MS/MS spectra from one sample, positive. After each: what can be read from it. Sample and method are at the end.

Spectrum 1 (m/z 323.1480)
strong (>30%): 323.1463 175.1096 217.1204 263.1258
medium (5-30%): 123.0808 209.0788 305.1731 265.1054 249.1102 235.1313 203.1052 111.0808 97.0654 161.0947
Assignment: Ion formula probably C15H24NaO6+. Another ion of the same compound would help confirm this. Retention time: 285 s.
Peaks: m/z 323.1463 C15H24NaO6+ (precursor); m/z 265.1054 C12H18NaO5+ (loss of C3H6O); m/z 263.1258 C13H20NaO4+ (loss of C2H4O2); m/z 249.1102 C12H18NaO4+ (loss of C3H6O2); m/z 235.1313 C12H20NaO3+ (loss of C3H4O3); m/z 217.1204 C12H18NaO2+; m/z 209.0788 C9H14NaO4+; m/z 203.1052 C11H16NaO2+; m/z 175.1096 C10H16NaO+; m/z 161.0947 C9H14NaO+; m/z 123.0808 C8H11O+; m/z 111.0808 C7H11O+; m/z 97.0654 C6H9O+

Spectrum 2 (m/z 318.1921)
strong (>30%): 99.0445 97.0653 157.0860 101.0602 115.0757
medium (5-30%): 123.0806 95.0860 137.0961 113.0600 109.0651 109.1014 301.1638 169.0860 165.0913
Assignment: Likely formula C15H24O6 ([M+NH4]+, ion C15H28NO6+). Retention time: 286 s.
Peaks: m/z 169.0860 C9H13O3+; m/z 165.0913 C10H13O2+; m/z 157.0860 C8H13O3+; m/z 137.0961 C9H13O+; m/z 123.0806 C8H11O+; m/z 115.0757 C6H11O2+; m/z 113.0600 C6H9O2+; m/z 109.1014 C8H13+; m/z 109.0651 C7H9O+; m/z 101.0602 C5H9O2+; m/z 99.0445 C5H7O2+; m/z 97.0653 C6H9O+; m/z 95.0860 C7H11+

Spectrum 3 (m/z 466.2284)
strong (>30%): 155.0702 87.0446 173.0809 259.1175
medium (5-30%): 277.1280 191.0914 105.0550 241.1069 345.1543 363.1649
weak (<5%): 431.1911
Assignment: Likely CC(O)CC(=O)OC(C)CC(=O)OC(C)CC(=O)OC(C)CC(=O)OC(C)CC(=O)O (C20H32O11, [M+NH4]+). Likely class: Carboxylic acids and derivatives. Retention time: 286 s.
Possible structures for C20H32O11 [M+NH4]+ (probability): CC(O)CC(=O)OC(C)CC(=O)OC(C)CC(=O)OC(C)CC(=O)OC(C)CC(=O)O, p=0.74; something else, p=0.26
Peaks: m/z 363.1649 C16H27O9+; m/z 345.1543 C16H25O8+; m/z 277.1280 C12H21O7+; m/z 259.1175 C12H19O6+; m/z 241.1069 C12H17O5+; m/z 191.0914 C8H15O5+; m/z 173.0809 C8H13O4+; m/z 155.0702 C8H11O3+; m/z 105.0550 C4H9O3+; m/z 87.0446 C4H7O2+

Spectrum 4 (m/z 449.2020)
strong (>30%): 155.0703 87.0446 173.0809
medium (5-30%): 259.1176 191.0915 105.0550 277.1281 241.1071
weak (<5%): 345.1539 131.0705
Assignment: [M+H]+ of C20H32O11; best candidate, uncertain: CC(O)CC(=O)OC(C)CC(=O)OC(C)CC(=O)OC(C)CC(=O)OC(C)CC(=O)O. Retention time: 286 s.
Possible structures (probability): CC(O)CC(=O)OC(C)CC(=O)OC(C)CC(=O)OC(C)CC(=O)OC(C)CC(=O)O as [M+H]+, p=0.52; CC(O)CC(=O)OC(C)CC(=O)OCC(OC(=O)CC(C)OC(=O)CC(C)O)C(O)CO as [M+H-H2O]+, p=0.06; CC(O)CC(=O)OC(C)CC(=O)OCC(O)C(O)COC(=O)CC(C)OC(=O)CC(C)O as [M+H-H2O]+, p=0.05; CC(O)CC(=O)OC(C)CC(=O)OC(CO)C(CO)OC(=O)CC(C)OC(=O)CC(C)O as [M+H-H2O]+, p=0.05; CC(O)CC(=O)OCC(OC(=O)CC(C)O)C(COC(=O)CC(C)O)OC(=O)CC(C)O as [M+H-H2O]+, p=0.04; something else, p=0.28
Peaks: m/z 277.1281 C12H21O7+; m/z 259.1176 C12H19O6+; m/z 241.1071 C12H17O5+; m/z 191.0915 C8H15O5+; m/z 173.0809 C8H13O4+; m/z 155.0703 C8H11O3+; m/z 105.0550 C4H9O3+; m/z 87.0446 C4H7O2+

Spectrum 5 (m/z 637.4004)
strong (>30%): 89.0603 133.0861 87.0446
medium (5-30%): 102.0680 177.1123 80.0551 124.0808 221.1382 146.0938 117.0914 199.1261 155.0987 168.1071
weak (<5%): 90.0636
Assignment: By mass alone: 89.0603 C4H9O2+, 87.0446 C4H7O2+. No confident formula. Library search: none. Retention time: 287 s.

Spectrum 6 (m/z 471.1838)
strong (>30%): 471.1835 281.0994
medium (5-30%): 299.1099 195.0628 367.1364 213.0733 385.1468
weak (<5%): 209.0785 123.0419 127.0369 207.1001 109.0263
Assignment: Likely CC(O)CC(=O)OC(C)CC(=O)OC(C)CC(=O)OC(C)CC(=O)OC(C)CC(=O)O (C20H32O11, [M+Na]+). Likely class: Carboxylic acids and derivatives. Retention time: 287 s.
Possible structures for C20H32O11 [M+Na]+ (probability): CC(O)CC(=O)OC(C)CC(=O)OC(C)CC(=O)OC(C)CC(=O)OC(C)CC(=O)O, p=0.78; something else, p=0.22
Peaks: m/z 471.1835 C20H32NaO11+ (precursor); m/z 385.1468 C16H26NaO9+ (loss of C4H6O2); m/z 367.1364 C16H24NaO8+; m/z 299.1099 C12H20NaO7+; m/z 281.0994 C12H18NaO6+; m/z 213.0733 C8H14NaO5+; m/z 195.0628 C8H12NaO4+

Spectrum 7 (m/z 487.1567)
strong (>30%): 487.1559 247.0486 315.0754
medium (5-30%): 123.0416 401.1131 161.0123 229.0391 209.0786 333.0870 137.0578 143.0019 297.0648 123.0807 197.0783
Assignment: No confident formula. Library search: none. Retention time: 288 s.

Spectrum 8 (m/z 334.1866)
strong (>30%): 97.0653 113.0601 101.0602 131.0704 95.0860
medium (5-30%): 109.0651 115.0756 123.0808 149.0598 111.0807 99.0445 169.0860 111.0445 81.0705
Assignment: Likely formula C15H24O7 ([M+NH4]+, ion C15H28NO7+). Retention time: 289 s.
Possible structures for C15H24O7 [M+NH4]+ (probability): CC1(C)OCC(C2OC(C)(C)OC2C2OC(C)(C)OC2=O)O1, p=0.11; something else, p=0.89
Peaks: m/z 169.0860 C9H13O3+; m/z 149.0598 C9H9O2+; m/z 131.0704 C6H11O3+; m/z 123.0808 C8H11O+; m/z 115.0756 C6H11O2+; m/z 113.0601 C6H9O2+; m/z 111.0807 C7H11O+; m/z 111.0445 C6H7O2+; m/z 109.0651 C7H9O+; m/z 101.0602 C5H9O2+; m/z 99.0445 C5H7O2+; m/z 97.0653 C6H9O+; m/z 95.0860 C7H11+; m/z 81.0705 C6H9+

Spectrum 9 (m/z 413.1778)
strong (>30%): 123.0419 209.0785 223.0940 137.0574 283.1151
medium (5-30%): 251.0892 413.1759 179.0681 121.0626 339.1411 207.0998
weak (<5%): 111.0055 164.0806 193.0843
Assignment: Likely formula C18H30O9 ([M+Na]+, ion C18H30NaO9+). Retention time: 290 s.
Peaks: m/z 413.1759 C18H30NaO9+ (precursor); m/z 339.1411 C15H24NaO7+ (loss of C3H6O2); m/z 283.1151 C12H20NaO6+; m/z 251.0892 C11H16NaO5+; m/z 223.0940 C10H16NaO4+; m/z 209.0785 C9H14NaO4+; m/z 207.0998 C10H16NaO3+; m/z 179.0681 C8H12NaO3+; m/z 137.0574 C6H10NaO2+; m/z 123.0419 C5H8NaO2+; m/z 121.0626 C6H10NaO+; m/z 111.0055 C3H4NaO3+

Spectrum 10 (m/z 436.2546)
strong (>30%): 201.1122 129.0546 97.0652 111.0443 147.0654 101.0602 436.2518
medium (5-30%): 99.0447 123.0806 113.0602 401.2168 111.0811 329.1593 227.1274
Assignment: [M+NH4]+ of C20H34O9; best candidate, uncertain: (AA-BD)2 linear, O=C(O)CCCCC(=O)OCCCCOC(=O)CCCCC(=O)OCCCCO. Retention time: 290 s.
Possible structures for C20H34O9 [M+NH4]+ (probability): (AA-BD)2 linear, O=C(O)CCCCC(=O)OCCCCOC(=O)CCCCC(=O)OCCCCO, p=0.57; something else, p=0.43
Peaks: m/z 436.2518 C20H38NO9+ (precursor); m/z 401.2168 C20H33O8+ (loss of H2O + NH3); m/z 227.1274 C12H19O4+; m/z 201.1122 C10H17O4+; m/z 147.0654 C6H11O4+; m/z 129.0546 C6H9O3+; m/z 123.0806 C8H11O+; m/z 113.0602 C6H9O2+; m/z 111.0811 C7H11O+; m/z 111.0443 C6H7O2+; m/z 101.0602 C5H9O2+; m/z 99.0447 C5H7O2+; m/z 97.0652 C6H9O+

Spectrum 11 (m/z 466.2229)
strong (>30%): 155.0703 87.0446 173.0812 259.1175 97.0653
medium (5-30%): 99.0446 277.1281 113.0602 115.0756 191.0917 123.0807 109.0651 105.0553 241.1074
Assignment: Tentative formulas, best first: C27H32NO6+ (score 0.70, explains 95%). Under C27H32NO6+: peaks explained: 259.1175 C12H19O6+, 241.1074 C12H17O5+, 191.0917 C8H15O5+, 173.0812 C8H13O4+, 155.0703 C8H11O3+, 123.0807 C8H11O+, 115.0756 C6H11O2+, 113.0602 C6H9O2+, 109.0651 C7H9O+, 105.0553 C4H9O3+, 99.0446 C5H7O2+, 97.0653 C6H9O+, 87.0446 C4H7O2+. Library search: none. Retention time: 290 s.

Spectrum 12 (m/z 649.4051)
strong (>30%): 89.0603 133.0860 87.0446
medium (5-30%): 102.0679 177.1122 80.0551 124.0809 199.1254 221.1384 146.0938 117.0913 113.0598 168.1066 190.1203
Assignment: By mass alone: 89.0603 C4H9O2+, 87.0446 C4H7O2+. No confident formula. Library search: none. Retention time: 291 s.

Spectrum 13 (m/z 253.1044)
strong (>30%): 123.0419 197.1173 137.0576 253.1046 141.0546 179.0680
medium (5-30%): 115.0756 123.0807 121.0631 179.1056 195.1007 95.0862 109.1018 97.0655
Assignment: Ion formula probably C11H18NaO5+. Retention time: 293 s.
Peaks: m/z 253.1046 C11H18NaO5+ (precursor); m/z 195.1007 C9H16NaO3+ (loss of C2H2O2); m/z 179.1056 C9H16NaO2+ (loss of C2H2O3); m/z 179.0680 C8H12NaO3+ (loss of C3H6O2); m/z 141.0546 C7H9O3+; m/z 137.0576 C6H10NaO2+; m/z 123.0807 C8H11O+; m/z 123.0419 C5H8NaO2+; m/z 121.0631 C6H10NaO+; m/z 115.0756 C6H11O2+; m/z 109.1018 C8H13+; m/z 97.0655 C6H9O+; m/z 95.0862 C7H11+

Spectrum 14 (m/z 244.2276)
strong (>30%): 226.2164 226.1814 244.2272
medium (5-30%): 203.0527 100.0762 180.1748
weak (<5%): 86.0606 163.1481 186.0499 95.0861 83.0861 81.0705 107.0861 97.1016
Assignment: Likely formula C14H29NO2 ([M+H]+, ion C14H30NO2+). Retention time: 294 s.
Peaks: m/z 244.2272 C14H30NO2+ (precursor); m/z 226.2164 C14H28NO+ (loss of H2O); m/z 180.1748 C12H22N+ (loss of C2H8O2); m/z 163.1481 C12H19+ (loss of C2H11NO2); m/z 100.0762 C5H10NO+; m/z 86.0606 C4H8NO+

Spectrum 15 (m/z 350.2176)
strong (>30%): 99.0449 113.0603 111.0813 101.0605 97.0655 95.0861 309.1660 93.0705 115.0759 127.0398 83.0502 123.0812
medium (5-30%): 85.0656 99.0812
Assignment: Tentative formulas, best first: C16H32NO7+ (score 0.78, explains 78%). Top candidate: [M+NH4]+ of C16H28O7. Under C16H32NO7+: main product ions: 127.0398 C6H7O3+, 123.0812 C8H11O+, 115.0759 C6H11O2+, 113.0603 C6H9O2+, 111.0813 C7H11O+, 101.0605 C5H9O2+, 99.0812 C6H11O+, 99.0449 C5H7O2+, 97.0655 C6H9O+, 95.0861 C7H11+, 93.0705 C7H9+, 85.0656 C5H9O+, 83.0502 C5H7O+. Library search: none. Retention time: 295 s.

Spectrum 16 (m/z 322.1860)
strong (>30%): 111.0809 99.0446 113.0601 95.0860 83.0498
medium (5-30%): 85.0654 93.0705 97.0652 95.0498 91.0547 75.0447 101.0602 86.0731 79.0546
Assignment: Likely formula C14H24O7 ([M+NH4]+, ion C14H28NO7+). Retention time: 296 s.
Peaks: m/z 113.0601 C6H9O2+; m/z 111.0809 C7H11O+; m/z 101.0602 C5H9O2+; m/z 99.0446 C5H7O2+; m/z 97.0652 C6H9O+; m/z 95.0860 C7H11+; m/z 95.0498 C6H7O+; m/z 93.0705 C7H9+; m/z 91.0547 C7H7+; m/z 85.0654 C5H9O+; m/z 83.0498 C5H7O+; m/z 79.0546 C6H7+; m/z 75.0447 C3H7O2+

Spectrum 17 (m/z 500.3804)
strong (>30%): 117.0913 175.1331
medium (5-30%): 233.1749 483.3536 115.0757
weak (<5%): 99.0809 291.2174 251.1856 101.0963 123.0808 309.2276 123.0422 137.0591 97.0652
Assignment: Likely PPG (8), CC(O)COC(C)COC(C)COC(C)COC(C)COC(C)COC(C)COC(C)CO (C24H50O9, [M+NH4]+). Likely class: Organooxygen compounds. Retention time: 297 s.
Possible structures for C24H50O9 [M+NH4]+ (probability): PPG (8), CC(O)COC(C)COC(C)COC(C)COC(C)COC(C)COC(C)COC(C)CO, p=0.77; OCCCOCCCOCCCOCCCOCCCOCCCOCCCOCCCO, p=0.05; CC(O)COC(C)COC(C)COC(C)COCC(C)OCC(C)OCC(C)OCC(C)O, p=0.04; something else, p=0.14
Peaks: m/z 483.3536 C24H51O9+ (loss of NH3); m/z 233.1749 C12H25O4+; m/z 175.1331 C9H19O3+; m/z 117.0913 C6H13O2+; m/z 115.0757 C6H11O2+; m/z 99.0809 C6H11O+

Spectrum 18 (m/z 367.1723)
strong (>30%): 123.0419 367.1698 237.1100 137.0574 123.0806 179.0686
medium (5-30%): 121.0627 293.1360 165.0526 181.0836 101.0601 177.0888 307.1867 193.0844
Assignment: Tentative formulas, best first: C17H28NaO7+ (score 0.20, explains 96%). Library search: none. Retention time: 297 s.

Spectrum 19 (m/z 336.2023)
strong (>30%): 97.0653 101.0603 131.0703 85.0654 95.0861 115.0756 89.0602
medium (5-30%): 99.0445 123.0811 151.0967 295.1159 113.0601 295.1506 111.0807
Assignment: Likely formula C15H26O7 ([M+NH4]+, ion C15H30NO7+). Retention time: 298 s.
Peaks: m/z 151.0967 C6H15O4+; m/z 131.0703 C6H11O3+; m/z 123.0811 C8H11O+; m/z 115.0756 C6H11O2+; m/z 113.0601 C6H9O2+; m/z 111.0807 C7H11O+; m/z 101.0603 C5H9O2+; m/z 99.0445 C5H7O2+; m/z 97.0653 C6H9O+; m/z 95.0861 C7H11+; m/z 89.0602 C4H9O2+; m/z 85.0654 C5H9O+

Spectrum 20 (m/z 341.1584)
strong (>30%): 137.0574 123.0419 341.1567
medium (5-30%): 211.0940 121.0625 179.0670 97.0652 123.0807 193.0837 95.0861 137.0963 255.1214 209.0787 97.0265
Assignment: Likely formula C15H26O7 ([M+Na]+, ion C15H26NaO7+). Retention time: 299 s.
Peaks: m/z 341.1567 C15H26NaO7+ (precursor); m/z 255.1214 C11H20NaO5+ (loss of C4H6O2); m/z 211.0940 C9H16NaO4+; m/z 209.0787 C9H14NaO4+; m/z 193.0837 C9H14NaO3+; m/z 137.0963 C9H13O+; m/z 137.0574 C6H10NaO2+; m/z 123.0807 C8H11O+; m/z 123.0419 C5H8NaO2+; m/z 121.0625 C6H10NaO+; m/z 97.0652 C6H9O+; m/z 97.0265 C3H6NaO2+; m/z 95.0861 C7H11+

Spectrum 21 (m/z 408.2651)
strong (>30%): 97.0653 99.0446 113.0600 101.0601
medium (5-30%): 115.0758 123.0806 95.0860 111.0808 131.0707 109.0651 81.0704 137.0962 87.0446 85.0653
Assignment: By mass alone: 101.0601 C5H9O2+, 99.0446 C5H7O2+, 97.0653 C6H9O+, 95.0860 C7H11+, 87.0446 C4H7O2+, 85.0653 C5H9O+, 81.0704 C6H9+. Tentative formulas, best first: C25H34N3O2+ (score 0.49, explains 95%); C23H39NO3P+ (score 0.09, explains 97%). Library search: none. Retention time: 300 s.

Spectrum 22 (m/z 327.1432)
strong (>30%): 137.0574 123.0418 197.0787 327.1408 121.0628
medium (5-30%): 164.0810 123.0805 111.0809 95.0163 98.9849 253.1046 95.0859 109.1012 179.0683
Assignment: Likely formula C14H24O7 ([M+Na]+, ion C14H24NaO7+). Retention time: 301 s.
Peaks: m/z 327.1408 C14H24NaO7+ (precursor); m/z 253.1046 C11H18NaO5+ (loss of C3H6O2); m/z 197.0787 C8H14NaO4+; m/z 179.0683 C8H12NaO3+; m/z 137.0574 C6H10NaO2+; m/z 123.0805 C8H11O+; m/z 123.0418 C5H8NaO2+; m/z 121.0628 C6H10NaO+; m/z 111.0809 C7H11O+; m/z 109.1012 C8H13+; m/z 95.0859 C7H11+

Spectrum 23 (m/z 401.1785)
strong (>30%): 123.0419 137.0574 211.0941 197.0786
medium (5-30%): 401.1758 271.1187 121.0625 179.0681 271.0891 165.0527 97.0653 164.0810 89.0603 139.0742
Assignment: Likely formula C17H30O9 ([M+Na]+, ion C17H30NaO9+). This scan alone may not settle the call. Retention time: 301 s.
Peaks: m/z 401.1758 C17H30NaO9+ (precursor); m/z 271.1187 C13H19O6+; m/z 211.0941 C9H16NaO4+; m/z 197.0786 C8H14NaO4+; m/z 179.0681 C8H12NaO3+; m/z 165.0527 C7H10NaO3+; m/z 139.0742 C6H12NaO2+; m/z 137.0574 C6H10NaO2+; m/z 123.0419 C5H8NaO2+; m/z 121.0625 C6H10NaO+; m/z 97.0653 C6H9O+; m/z 89.0603 C4H9O2+

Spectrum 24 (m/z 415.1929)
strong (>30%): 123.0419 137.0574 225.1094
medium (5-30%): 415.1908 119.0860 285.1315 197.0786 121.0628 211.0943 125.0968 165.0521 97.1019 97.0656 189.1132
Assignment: By mass alone: 125.0968 C8H13O+, 119.0860 C9H11+, 97.1019 C7H13+, 97.0656 C6H9O+. No confident formula. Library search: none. Retention time: 303 s.

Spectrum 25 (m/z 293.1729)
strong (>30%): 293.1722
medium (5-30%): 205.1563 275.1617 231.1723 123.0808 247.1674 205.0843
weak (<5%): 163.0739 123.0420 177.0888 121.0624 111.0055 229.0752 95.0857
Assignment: Ion formula probably C15H26NaO4+. Retention time: 304 s.
Peaks: m/z 293.1722 C15H26NaO4+ (precursor); m/z 275.1617 C15H24NaO3+ (loss of H2O); m/z 247.1674 C14H24NaO2+ (loss of CH2O2); m/z 231.1723 C14H24NaO+ (loss of CH2O3); m/z 205.1563 C12H22NaO+ (loss of C3H4O3); m/z 205.0843 C10H14NaO3+ (loss of C5H12O); m/z 177.0888 C9H14NaO2+; m/z 163.0739 C8H12NaO2+; m/z 123.0808 C8H11O+; m/z 123.0420 C5H8NaO2+; m/z 121.0624 C6H10NaO+; m/z 111.0055 C3H4NaO3+; m/z 95.0857 C7H11+

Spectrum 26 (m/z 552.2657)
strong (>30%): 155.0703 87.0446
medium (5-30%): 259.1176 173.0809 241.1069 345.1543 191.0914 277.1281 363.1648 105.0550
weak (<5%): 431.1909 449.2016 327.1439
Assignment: Likely CC(O)CC(=O)OC(C)CC(=O)OC(C)CC(=O)OC(C)CC(=O)OC(C)CC(=O)OC(C)CC(=O)O (C24H38O13, [M+NH4]+). Retention time: 307 s.
Possible structures for C24H38O13 [M+NH4]+ (probability): CC(O)CC(=O)OC(C)CC(=O)OC(C)CC(=O)OC(C)CC(=O)OC(C)CC(=O)OC(C)CC(=O)O, p=0.76; something else, p=0.24
Peaks: m/z 363.1648 C16H27O9+; m/z 345.1543 C16H25O8+; m/z 277.1281 C12H21O7+; m/z 259.1176 C12H19O6+; m/z 241.1069 C12H17O5+; m/z 191.0914 C8H15O5+; m/z 173.0809 C8H13O4+; m/z 155.0703 C8H11O3+; m/z 105.0550 C4H9O3+; m/z 87.0446 C4H7O2+

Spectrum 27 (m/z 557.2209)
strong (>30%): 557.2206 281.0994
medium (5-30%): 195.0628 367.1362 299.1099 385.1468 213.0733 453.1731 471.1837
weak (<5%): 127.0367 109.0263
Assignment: Likely CC(O)CC(=O)OC(C)CC(=O)OC(C)CC(=O)OC(C)CC(=O)OC(C)CC(=O)OC(C)CC(=O)O (C24H38O13, [M+Na]+). Retention time: 307 s.
Possible structures for C24H38O13 [M+Na]+ (probability): CC(O)CC(=O)OC(C)CC(=O)OC(C)CC(=O)OC(C)CC(=O)OC(C)CC(=O)OC(C)CC(=O)O, p=0.79; something else, p=0.21
Peaks: m/z 557.2206 C24H38NaO13+ (precursor); m/z 471.1837 C20H32NaO11+ (loss of C4H6O2); m/z 453.1731 C20H30NaO10+; m/z 385.1468 C16H26NaO9+; m/z 367.1362 C16H24NaO8+; m/z 299.1099 C12H20NaO7+; m/z 281.0994 C12H18NaO6+; m/z 213.0733 C8H14NaO5+; m/z 195.0628 C8H12NaO4+

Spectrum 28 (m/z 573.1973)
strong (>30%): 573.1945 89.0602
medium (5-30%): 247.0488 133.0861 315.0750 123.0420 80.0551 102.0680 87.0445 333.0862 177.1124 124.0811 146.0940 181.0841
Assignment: Ion formula probably C24H38KO13+. Another ion of the same compound would help confirm this. Retention time: 309 s.

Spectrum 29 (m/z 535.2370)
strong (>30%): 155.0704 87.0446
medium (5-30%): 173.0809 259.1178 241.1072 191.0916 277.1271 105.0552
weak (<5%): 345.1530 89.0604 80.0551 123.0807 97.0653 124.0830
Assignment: Likely CC(O)CC(=O)OC(C)CC(=O)OC(C)CC(=O)OC(C)CC(=O)OC(C)CC(=O)OC(C)CC(=O)O (C24H38O13, [M+H]+). Likely class: Carboxylic acids and derivatives. Retention time: 309 s.
Possible structures for C24H38O13 [M+H]+ (probability): CC(O)CC(=O)OC(C)CC(=O)OC(C)CC(=O)OC(C)CC(=O)OC(C)CC(=O)OC(C)CC(=O)O, p=0.72; something else, p=0.28
Peaks: m/z 259.1178 C12H19O6+; m/z 241.1072 C12H17O5+; m/z 191.0916 C8H15O5+; m/z 173.0809 C8H13O4+; m/z 155.0704 C8H11O3+; m/z 105.0552 C4H9O3+; m/z 87.0446 C4H7O2+

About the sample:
MS platform: Q Exactive
Run type: blank
Data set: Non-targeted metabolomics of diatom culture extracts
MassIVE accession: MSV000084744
